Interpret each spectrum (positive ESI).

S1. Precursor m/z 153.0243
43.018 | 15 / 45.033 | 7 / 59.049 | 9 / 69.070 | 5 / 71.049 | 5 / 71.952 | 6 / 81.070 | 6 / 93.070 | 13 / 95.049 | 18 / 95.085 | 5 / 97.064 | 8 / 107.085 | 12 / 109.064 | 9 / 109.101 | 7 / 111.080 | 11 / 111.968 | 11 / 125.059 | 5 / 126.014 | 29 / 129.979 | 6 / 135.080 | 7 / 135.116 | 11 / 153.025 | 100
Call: Neutral losses: HCN to 126.014. RT 1462 s.

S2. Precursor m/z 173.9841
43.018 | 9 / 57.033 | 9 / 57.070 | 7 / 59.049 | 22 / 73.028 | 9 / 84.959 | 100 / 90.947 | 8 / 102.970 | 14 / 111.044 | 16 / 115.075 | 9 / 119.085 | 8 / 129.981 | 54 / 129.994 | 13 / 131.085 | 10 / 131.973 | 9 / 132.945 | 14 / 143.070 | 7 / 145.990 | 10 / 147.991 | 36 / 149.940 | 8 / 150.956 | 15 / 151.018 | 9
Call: Neutral losses: CO2 to 129.994. Small ions: 43.018 C2H3O+. RT 1456 s.

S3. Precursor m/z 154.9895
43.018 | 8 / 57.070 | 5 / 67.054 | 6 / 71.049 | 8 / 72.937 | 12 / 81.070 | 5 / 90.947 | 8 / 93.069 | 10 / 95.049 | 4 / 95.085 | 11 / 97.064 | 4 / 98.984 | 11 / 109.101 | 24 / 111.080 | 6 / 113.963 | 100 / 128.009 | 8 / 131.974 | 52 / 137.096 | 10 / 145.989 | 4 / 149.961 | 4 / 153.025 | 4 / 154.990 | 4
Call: Likely iron adduct ion: FeC4H7N2O+. (p = 0.92). RT 1462 s.

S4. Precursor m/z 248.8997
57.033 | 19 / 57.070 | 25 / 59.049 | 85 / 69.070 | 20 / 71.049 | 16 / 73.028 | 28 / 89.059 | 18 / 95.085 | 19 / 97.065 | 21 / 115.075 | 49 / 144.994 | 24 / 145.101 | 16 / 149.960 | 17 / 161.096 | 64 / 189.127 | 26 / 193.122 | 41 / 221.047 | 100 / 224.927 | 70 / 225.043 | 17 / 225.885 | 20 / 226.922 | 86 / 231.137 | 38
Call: No confident match or formula. RT 1465 s.

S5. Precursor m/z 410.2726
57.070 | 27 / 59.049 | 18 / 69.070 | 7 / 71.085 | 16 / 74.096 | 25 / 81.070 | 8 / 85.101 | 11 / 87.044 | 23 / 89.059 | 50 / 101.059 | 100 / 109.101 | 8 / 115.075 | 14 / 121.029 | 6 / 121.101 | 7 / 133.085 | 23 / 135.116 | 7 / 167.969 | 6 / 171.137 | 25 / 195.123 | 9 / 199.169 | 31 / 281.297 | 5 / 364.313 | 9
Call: Small ions: 171.137 C10H19O2+, 135.116 C10H15+, 133.085 C6H13O3+, 121.101 C9H13+, 115.075 C6H11O2+, 109.101 C8H13+, 101.059 C5H9O2+, 89.059 C4H9O2+, 87.044 C4H7O2+, 85.101 C6H13+, 81.070 C6H9+, 74.096 C4H12N+, 71.085 C5H11+, 69.070 C5H9+, 59.049 C3H7O+, 57.070 C4H9+. Often a marker: 133.085 (polyethylene glycol unit), 89.059 (polyethylene glycol unit); isomers are possible. Formula candidates: C19H40NO8+, score 0.46. RT 1462 s.

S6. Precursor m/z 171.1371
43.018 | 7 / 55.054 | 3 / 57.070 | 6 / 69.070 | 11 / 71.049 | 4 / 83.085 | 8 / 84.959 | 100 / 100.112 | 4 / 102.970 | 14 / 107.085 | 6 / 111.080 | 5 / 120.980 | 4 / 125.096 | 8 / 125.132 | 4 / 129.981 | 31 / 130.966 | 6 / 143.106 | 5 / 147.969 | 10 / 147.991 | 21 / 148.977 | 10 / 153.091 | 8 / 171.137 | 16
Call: Likely formula C10H18O2 ([M+H]+, ion C10H19O2+). Much of the strong signal is not assigned to this ion. RT 1457 s.

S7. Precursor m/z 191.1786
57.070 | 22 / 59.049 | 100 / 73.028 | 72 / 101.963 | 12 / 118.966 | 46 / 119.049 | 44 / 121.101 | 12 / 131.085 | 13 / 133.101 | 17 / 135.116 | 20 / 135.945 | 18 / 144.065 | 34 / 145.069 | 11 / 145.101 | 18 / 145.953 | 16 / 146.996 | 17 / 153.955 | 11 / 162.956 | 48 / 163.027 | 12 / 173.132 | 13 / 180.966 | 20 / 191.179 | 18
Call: Ion formula probably C14H23+. The call may need more than this one scan. Much of the strong signal is not assigned to this ion. RT 1464 s.

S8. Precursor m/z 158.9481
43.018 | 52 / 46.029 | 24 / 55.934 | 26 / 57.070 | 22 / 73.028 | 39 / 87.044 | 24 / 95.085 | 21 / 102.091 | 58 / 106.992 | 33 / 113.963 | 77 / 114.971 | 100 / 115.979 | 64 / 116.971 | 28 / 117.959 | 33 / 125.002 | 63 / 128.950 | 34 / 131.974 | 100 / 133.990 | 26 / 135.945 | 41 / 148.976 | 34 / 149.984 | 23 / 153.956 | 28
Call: Likely iron adduct ion: FeC2H3N2O3+. (p = 0.97). RT 1461 s.

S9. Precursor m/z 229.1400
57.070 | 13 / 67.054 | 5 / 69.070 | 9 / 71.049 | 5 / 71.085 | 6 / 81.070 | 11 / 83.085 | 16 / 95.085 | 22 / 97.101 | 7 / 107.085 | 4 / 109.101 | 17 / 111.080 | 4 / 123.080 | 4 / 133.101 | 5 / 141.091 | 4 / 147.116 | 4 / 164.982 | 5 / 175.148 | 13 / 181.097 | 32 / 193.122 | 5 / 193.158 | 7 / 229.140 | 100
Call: Likely formula C10H22O4 ([M+Na]+, ion C10H22NaO4+). Class: Organooxygen compounds. Another ion of the same compound would help confirm this. (p = 0.92). RT 1460 s.
Peak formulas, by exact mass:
  m/z 229.140 precursor
  m/z 141.091 C8H13O2+ (loss of C2H9NaO2)
  m/z 133.101 C10H13+ (loss of H9NaO4)
  m/z 123.080 C8H11O+
  m/z 111.080 C7H11O+
  m/z 109.101 C8H13+
  m/z 107.085 C8H11+
  m/z 97.101 C7H13+
  m/z 95.085 C7H11+
  m/z 83.085 C6H11+
  m/z 81.070 C6H9+
  m/z 71.085 C5H11+
  m/z 71.049 C4H7O+
  m/z 69.070 C5H9+
  m/z 67.054 C5H7+
  m/z 57.070 C4H9+

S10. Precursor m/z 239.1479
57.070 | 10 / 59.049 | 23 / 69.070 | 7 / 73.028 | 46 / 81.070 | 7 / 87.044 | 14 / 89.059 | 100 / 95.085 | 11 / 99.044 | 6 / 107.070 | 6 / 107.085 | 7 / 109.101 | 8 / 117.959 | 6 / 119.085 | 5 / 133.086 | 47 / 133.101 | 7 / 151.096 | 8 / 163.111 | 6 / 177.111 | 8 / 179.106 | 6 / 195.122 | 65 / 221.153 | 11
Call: [M+H]+ of C10H22O6; a weak lead is pentaethylene glycol, OCCOCCOCCOCCOCCO or something close to it. Class: Organooxygen compounds. (p = 0.56). RT 1457 s.
Peak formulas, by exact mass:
  m/z 195.122 C8H19O5+ (loss of C2H4O)
  m/z 177.111 C8H17O4+ (loss of C2H6O2)
  m/z 151.096 C6H15O4+ (loss of C4H8O2)
  m/z 133.086 C6H13O3+
  m/z 119.085 C9H11+
  m/z 109.101 C8H13+
  m/z 107.085 C8H11+
  m/z 107.070 C4H11O3+
  m/z 99.044 C5H7O2+
  m/z 95.085 C7H11+
  m/z 89.059 C4H9O2+
  m/z 87.044 C4H7O2+
  m/z 81.070 C6H9+
  m/z 73.028 C3H5O2+
  m/z 69.070 C5H9+
  m/z 59.049 C3H7O+
  m/z 57.070 C4H9+
Candidates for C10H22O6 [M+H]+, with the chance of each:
  pentaethylene glycol, OCCOCCOCCOCCOCCO: 42%
  not listed: 58%

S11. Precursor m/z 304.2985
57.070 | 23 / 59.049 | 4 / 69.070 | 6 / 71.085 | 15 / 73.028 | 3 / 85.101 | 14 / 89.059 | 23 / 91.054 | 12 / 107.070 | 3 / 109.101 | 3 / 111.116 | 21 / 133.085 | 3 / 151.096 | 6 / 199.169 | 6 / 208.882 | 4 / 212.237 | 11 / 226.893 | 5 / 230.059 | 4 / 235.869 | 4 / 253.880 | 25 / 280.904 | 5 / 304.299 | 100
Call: The ion is C21H38N+. (p = 0.91). RT 1463 s.
Peak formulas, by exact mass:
  m/z 304.299 precursor
  m/z 212.237 C14H30N+ (loss of C7H8)
  m/z 111.116 C8H15+
  m/z 109.101 C8H13+
  m/z 91.054 C7H7+
  m/z 85.101 C6H13+
  m/z 71.085 C5H11+
  m/z 69.070 C5H9+
  m/z 57.070 C4H9+

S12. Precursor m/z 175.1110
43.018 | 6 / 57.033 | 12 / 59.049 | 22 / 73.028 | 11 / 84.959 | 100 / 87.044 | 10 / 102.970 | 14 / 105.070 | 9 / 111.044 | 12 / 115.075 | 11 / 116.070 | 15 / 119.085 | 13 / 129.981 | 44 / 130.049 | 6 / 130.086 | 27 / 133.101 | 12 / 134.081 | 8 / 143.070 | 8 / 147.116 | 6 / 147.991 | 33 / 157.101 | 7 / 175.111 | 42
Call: The ion is C12H15O+. Possibly formed in the source. Much of the strong signal is not assigned to this ion. RT 1458 s.

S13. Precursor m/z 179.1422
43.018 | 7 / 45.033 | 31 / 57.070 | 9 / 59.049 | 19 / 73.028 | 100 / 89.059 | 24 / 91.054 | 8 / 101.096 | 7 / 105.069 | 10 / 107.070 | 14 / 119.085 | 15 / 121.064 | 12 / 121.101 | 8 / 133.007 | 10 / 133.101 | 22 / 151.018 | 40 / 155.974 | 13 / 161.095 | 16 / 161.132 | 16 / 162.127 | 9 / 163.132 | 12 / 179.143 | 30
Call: Likely formula C12H18O ([M+H]+, ion C12H19O+). RT 1455 s.

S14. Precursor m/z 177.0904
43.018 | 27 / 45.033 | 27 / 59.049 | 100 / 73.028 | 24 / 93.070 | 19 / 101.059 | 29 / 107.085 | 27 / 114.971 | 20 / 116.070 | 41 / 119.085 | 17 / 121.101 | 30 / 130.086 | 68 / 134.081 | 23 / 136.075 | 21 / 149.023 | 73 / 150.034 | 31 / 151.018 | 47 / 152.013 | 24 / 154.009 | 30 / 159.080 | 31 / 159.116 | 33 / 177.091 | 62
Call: Likely formula C11H12O2 ([M+H]+, ion C11H13O2+). RT 1466 s.

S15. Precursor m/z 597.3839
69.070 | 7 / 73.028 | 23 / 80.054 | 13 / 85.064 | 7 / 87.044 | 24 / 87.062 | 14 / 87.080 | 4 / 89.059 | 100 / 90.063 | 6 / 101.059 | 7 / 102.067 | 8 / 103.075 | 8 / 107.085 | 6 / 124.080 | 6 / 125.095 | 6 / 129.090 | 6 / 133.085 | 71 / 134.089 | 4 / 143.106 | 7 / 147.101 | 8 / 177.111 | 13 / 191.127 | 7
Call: Small ions: 147.101 C7H15O3+, 143.106 C8H15O2+, 133.085 C6H13O3+, 129.090 C7H13O2+, 125.095 C8H13O+, 107.085 C8H11+, 103.075 C5H11O2+, 101.059 C5H9O2+, 89.059 C4H9O2+, 87.044 C4H7O2+, 85.064 C5H9O+, 73.028 C3H5O2+, 69.070 C5H9+. Often a marker: 133.085 (polyethylene glycol unit), 89.059 (polyethylene glycol unit); isomers are possible. RT 1466 s.

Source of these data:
Organism: Archangium primigenium
Acquired on: Orbitrap Fusion
Sample metadata: method: Orbitrap Fusion
Dataset: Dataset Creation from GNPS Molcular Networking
